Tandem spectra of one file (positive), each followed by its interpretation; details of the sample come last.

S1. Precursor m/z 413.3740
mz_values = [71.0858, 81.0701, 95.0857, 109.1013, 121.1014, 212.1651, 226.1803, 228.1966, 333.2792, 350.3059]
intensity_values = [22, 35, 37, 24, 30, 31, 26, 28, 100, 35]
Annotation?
Formula candidates: C24H49N2O3+ (82% of fragment height). Top candidate: [M+H]+ of C24H48N2O3. Under C24H49N2O3+: assigned ions: 350.3059 C22H40NO2+, 228.1966 C13H26NO2+, 226.1803 C13H24NO2+, 212.1651 C12H22NO2+, 121.1014 C9H13+, 109.1013 C8H13+, 95.0857 C7H11+, 81.0701 C6H9+, 71.0858 C5H11+. Retention time: 9.8 min.

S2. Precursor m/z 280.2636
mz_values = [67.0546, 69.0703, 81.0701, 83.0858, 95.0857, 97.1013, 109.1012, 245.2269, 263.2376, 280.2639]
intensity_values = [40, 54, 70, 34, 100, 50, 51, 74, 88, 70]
assignment = ["C5H7+", "C5H9+", "C6H9+ (C12H25NO lost)", "C6H11+ (C12H23NO lost)", "C7H11+ (C11H23NO lost)", "C7H13+ (C11H21NO lost)", "C8H13+ (C10H21NO lost)", "C18H29+ (H2O + NH3 lost)", "C18H31O+ (NH3 lost)", "C18H34NO+ precursor"]
What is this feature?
A weak lead: FA 18:2 amide, C18H33NO, [M+H]+. Retention time: 9.8 min.

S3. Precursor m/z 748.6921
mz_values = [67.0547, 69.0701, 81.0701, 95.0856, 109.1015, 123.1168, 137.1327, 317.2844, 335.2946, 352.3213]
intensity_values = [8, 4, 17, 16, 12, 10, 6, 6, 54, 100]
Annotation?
Fragments with one fitting formula: 137.1327 C10H17+, 123.1168 C9H15+, 109.1015 C8H13+, 95.0856 C7H11+, 81.0701 C6H9+, 67.0547 C5H7+. Formula candidates: C46H90N3O4+ (86% of fragment height). Retention time: 9.9 min.

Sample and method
Species: Mus musculus
Acquired on: Q Exactive
Study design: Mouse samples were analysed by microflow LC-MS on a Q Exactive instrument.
Preparation in this study: Microflow LC on a Q Exactive.
This injection: method: microflow LC, Q Exactive
Title: 07192021 samples QE data
